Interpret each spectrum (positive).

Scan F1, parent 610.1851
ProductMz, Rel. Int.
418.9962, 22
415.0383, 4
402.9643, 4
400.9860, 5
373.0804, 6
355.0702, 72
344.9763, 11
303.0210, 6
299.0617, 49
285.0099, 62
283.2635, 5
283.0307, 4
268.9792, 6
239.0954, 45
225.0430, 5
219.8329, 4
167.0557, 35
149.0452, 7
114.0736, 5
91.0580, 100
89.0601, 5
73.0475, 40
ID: Likely siloxane background ion. Confidence 0.95. Retention time: 709 s.

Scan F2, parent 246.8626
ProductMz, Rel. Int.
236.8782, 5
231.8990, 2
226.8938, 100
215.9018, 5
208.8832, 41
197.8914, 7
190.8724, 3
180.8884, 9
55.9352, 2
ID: Likely inorganic or metal-containing ion. Confidence 0.80. Retention time: 704 s.

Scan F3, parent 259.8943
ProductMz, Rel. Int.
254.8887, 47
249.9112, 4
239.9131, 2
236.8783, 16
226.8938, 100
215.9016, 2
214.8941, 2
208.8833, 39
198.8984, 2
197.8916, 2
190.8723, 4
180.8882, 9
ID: Likely inorganic or metal-containing ion. Confidence 0.80. Retention time: 703 s.

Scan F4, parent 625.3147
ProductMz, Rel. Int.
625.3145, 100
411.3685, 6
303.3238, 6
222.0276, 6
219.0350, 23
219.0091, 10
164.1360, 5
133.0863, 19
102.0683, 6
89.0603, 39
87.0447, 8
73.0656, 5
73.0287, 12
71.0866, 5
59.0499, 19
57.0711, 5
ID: [M+K]+ of C34H50O8, probably Cc1cc(CCC(=O)OCCOCCOCCOC(=O)CCc2cc(C)c(O)c(C(C)(C)C)c2)cc(C(C)(C)C)c1O. Class: Benzene and substituted derivatives. Another ion of the same compound would help confirm this. Confidence 0.75. Retention time: 711 s.
Peak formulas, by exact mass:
625.3145 C34H50KO8+ (precursor)
87.0447 C4H7O2+
73.0656 C4H9O+
73.0287 C3H5O2+
71.0866 C5H11+
59.0499 C3H7O+

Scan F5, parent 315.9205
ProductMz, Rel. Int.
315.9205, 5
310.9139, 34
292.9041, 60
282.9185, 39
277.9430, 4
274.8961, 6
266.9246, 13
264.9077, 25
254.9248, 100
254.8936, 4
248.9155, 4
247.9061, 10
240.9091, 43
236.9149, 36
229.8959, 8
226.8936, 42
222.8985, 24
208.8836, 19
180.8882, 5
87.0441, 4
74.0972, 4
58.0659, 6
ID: Likely inorganic or metal-containing ion. Confidence 0.80. Retention time: 706 s.

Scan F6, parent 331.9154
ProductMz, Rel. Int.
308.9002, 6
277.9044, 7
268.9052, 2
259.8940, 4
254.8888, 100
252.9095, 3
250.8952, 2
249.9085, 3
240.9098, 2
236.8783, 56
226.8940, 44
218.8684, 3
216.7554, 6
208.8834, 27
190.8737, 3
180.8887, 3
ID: Likely inorganic or metal-containing ion. Confidence 0.80. Retention time: 705 s.

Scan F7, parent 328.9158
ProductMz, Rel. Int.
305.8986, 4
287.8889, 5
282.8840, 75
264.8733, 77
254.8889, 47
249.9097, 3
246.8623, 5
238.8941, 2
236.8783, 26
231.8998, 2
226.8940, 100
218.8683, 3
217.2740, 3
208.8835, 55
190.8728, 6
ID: Likely inorganic or metal-containing ion. Confidence 0.80. Retention time: 706 s.

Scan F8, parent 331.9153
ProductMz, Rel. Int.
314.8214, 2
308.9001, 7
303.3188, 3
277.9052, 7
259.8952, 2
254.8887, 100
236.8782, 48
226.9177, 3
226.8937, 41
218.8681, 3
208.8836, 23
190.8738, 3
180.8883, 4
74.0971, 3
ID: Likely inorganic or metal-containing ion. Confidence 0.80. Retention time: 711 s.

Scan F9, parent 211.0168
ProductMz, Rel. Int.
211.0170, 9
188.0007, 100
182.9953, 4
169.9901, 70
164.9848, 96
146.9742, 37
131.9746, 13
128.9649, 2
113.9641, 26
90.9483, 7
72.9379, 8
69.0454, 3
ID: Likely inorganic or metal-containing ion. Confidence 0.80. Retention time: 706 s.

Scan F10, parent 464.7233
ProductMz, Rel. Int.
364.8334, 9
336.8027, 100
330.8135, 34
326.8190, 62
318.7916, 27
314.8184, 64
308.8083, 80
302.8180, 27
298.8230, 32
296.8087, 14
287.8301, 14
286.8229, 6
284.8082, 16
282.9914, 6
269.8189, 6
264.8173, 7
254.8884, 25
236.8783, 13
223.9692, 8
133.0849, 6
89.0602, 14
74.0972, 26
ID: Likely inorganic or metal-containing ion. Confidence 0.80. Retention time: 703 s.

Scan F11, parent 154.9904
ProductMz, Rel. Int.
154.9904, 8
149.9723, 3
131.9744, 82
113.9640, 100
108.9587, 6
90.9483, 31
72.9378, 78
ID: Likely inorganic or metal-containing ion. Confidence 0.80. Retention time: 711 s.

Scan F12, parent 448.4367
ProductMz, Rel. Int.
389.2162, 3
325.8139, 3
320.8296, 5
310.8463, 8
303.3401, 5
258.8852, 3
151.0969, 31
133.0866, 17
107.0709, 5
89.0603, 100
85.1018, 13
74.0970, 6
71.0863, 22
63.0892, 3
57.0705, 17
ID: C26H58NO4+; most likely C26H54O4 as [M+NH4]+. No structure assigned. Class: Organooxygen compounds. Confidence 0.88. Retention time: 704 s.
Peak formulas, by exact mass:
151.0969 C6H15O4+
107.0709 C4H11O3+
85.1018 C6H13+
71.0863 C5H11+
57.0705 C4H9+
Ranked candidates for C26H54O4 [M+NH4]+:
2-[2-(2-icosoxyethoxy)ethoxy]ethanol, CCCCCCCCCCCCCCCCCCCCOCCOCCOCCO 0.49
1-[2-[2-(2-decoxyethoxy)ethoxy]ethoxy]decane, CCCCCCCCCCOCCOCCOCCOCCCCCCCCCC 0.07
CC(C)CCCC(C)CCOCCOCCOCCOCCC(C)CCCC(C)C 0.05
CC(C)CCCC(C)CCCC(C)CCCC(C)CCOCCOCCOCCO 0.05
other 0.34

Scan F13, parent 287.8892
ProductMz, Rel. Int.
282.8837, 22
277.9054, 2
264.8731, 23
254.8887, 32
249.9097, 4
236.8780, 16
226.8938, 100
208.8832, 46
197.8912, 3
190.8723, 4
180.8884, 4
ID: Likely inorganic or metal-containing ion. Confidence 0.80. Retention time: 708 s.

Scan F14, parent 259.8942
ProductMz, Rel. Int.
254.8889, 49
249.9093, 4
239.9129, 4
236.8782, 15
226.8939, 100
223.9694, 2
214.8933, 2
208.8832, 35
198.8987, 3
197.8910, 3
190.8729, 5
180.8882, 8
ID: Likely inorganic or metal-containing ion. Confidence 0.80. Retention time: 709 s.

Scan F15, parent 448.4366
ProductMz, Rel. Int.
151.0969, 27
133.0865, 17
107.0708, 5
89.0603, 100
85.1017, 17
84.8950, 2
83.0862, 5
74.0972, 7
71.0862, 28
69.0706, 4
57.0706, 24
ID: C26H58NO4+; most likely C26H54O4 as [M+NH4]+. No structure assigned. Class: Organooxygen compounds. Confidence 0.89. Retention time: 710 s.
Peak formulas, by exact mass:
151.0969 C6H15O4+
107.0708 C4H11O3+
85.1017 C6H13+
83.0862 C6H11+
71.0862 C5H11+
57.0706 C4H9+
Ranked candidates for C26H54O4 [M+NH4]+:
2-[2-(2-icosoxyethoxy)ethoxy]ethanol, CCCCCCCCCCCCCCCCCCCCOCCOCCOCCO 0.49
1-[2-[2-(2-decoxyethoxy)ethoxy]ethoxy]decane, CCCCCCCCCCOCCOCCOCCOCCCCCCCCCC 0.07
CC(C)CCCC(C)CCOCCOCCOCCOCCC(C)CCCC(C)C 0.05
CC(C)CCCC(C)CCCC(C)CCCC(C)CCOCCOCCOCCO 0.05
other 0.34

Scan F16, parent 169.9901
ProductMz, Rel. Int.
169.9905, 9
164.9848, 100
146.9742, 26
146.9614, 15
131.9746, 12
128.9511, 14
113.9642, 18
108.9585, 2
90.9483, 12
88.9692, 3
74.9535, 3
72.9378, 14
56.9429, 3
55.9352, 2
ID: Likely inorganic or metal-containing ion. Confidence 0.80. Retention time: 709 s.

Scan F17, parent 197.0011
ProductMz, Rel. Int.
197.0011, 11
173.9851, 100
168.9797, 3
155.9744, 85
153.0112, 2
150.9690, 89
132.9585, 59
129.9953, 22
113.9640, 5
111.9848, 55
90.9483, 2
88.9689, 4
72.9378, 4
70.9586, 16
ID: Likely inorganic or metal-containing ion. Confidence 0.80. Retention time: 709 s.

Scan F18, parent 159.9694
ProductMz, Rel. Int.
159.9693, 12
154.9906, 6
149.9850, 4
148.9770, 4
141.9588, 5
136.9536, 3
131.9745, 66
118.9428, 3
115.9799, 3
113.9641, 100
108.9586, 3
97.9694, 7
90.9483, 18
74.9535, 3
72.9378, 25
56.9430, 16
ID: Likely inorganic or metal-containing ion. Confidence 0.80. Retention time: 705 s.

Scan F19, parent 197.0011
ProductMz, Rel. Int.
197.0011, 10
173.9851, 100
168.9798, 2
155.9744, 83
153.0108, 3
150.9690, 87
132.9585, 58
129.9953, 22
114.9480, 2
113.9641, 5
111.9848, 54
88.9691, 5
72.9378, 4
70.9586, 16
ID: Likely inorganic or metal-containing ion. Confidence 0.80. Retention time: 704 s.

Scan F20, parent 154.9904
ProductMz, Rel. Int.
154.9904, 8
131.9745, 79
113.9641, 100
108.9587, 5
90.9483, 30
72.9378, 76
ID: Likely inorganic or metal-containing ion. Confidence 0.80. Retention time: 705 s.

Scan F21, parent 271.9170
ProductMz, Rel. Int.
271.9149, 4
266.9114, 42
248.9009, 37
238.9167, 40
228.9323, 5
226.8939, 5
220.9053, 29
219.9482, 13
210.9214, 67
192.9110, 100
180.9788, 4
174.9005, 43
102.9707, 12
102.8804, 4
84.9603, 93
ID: Likely inorganic or metal-containing ion. Confidence 0.80. Retention time: 707 s.

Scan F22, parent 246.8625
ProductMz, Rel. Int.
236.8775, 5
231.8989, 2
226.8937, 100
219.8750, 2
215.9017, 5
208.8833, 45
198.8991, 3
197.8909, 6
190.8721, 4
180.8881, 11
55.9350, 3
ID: Likely inorganic or metal-containing ion. Confidence 0.80. Retention time: 710 s.

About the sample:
Mass spectrometer: Q Exactive HF
Run type: blank
Dataset: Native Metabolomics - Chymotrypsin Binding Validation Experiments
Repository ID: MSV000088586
